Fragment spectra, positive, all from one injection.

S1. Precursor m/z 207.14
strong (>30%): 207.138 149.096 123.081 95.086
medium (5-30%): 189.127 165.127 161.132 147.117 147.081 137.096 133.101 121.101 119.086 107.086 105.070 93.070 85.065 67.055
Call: By mass alone: 123.081 C8H11O+, 121.101 C9H13+, 119.086 C9H11+, 107.086 C8H11+, 105.070 C8H9+, 95.086 C7H11+, 85.065 C5H9O+, 67.055 C5H7+. Retention 97 s.

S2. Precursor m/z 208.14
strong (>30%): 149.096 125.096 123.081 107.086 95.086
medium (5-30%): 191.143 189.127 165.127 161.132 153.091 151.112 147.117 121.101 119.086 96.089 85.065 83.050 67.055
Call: Not annotated. Retention 98 s.

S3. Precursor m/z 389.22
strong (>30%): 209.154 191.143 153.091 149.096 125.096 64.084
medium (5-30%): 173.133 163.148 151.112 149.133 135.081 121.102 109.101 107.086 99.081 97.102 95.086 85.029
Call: By mass alone: 163.148 C12H19+, 151.112 C10H15O+, 149.096 C10H13O+, 125.096 C8H13O+, 121.102 C9H13+, 107.086 C8H11+, 99.081 C6H11O+, 85.029 C4H5O2+. Retention 99 s.

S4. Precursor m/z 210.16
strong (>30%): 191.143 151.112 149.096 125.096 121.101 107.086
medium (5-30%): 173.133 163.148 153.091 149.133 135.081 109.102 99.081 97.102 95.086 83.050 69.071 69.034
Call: By mass alone: 163.148 C12H19+, 151.112 C10H15O+, 149.133 C11H17+, 149.096 C10H13O+, 125.096 C8H13O+, 121.101 C9H13+, 107.086 C8H11+, 83.050 C5H7O+. Retention 99 s.

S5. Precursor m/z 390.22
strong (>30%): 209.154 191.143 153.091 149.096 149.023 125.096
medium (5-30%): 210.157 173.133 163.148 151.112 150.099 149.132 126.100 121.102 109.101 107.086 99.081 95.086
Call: Ion C19H33O8+, likely [M+H]+ of C19H32O8; structure open. The selected precursor is its M+1 isotope peak. Retention 99 s.

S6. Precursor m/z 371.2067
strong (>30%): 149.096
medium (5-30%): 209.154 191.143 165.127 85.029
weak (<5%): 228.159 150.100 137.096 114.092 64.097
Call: By mass alone: 165.127 C11H17O+, 149.096 C10H13O+, 85.029 C4H5O2+. Retention 100 s.

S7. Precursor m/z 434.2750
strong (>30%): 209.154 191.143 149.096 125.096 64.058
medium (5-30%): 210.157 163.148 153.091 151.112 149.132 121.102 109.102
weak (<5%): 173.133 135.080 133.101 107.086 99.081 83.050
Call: By mass alone: 151.112 C10H15O+, 149.096 C10H13O+, 125.096 C8H13O+, 121.102 C9H13+, 109.102 C8H13+. Retention 100 s.

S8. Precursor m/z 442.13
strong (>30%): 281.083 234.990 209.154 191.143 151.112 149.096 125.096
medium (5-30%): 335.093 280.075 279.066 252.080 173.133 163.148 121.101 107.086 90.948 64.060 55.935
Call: By mass alone: 173.133 C13H17+, 163.148 C12H19+, 151.112 C10H15O+, 149.096 C10H13O+, 125.096 C8H13O+, 121.101 C9H13+, 107.086 C8H11+. Retention 100 s.

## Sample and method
Organism or sample type: Euphorbiaceae
Acquired on: Q-Exactive Plus
Preparation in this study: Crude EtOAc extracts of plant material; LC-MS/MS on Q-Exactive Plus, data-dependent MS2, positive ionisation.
Material: plant crude extract
Setting: New Caledonia
Method: Q-Exactive Plus, ddMS2, positive mode
Extract: ethyl acetate
Project: New Caledonian Euphorbiaceae part2
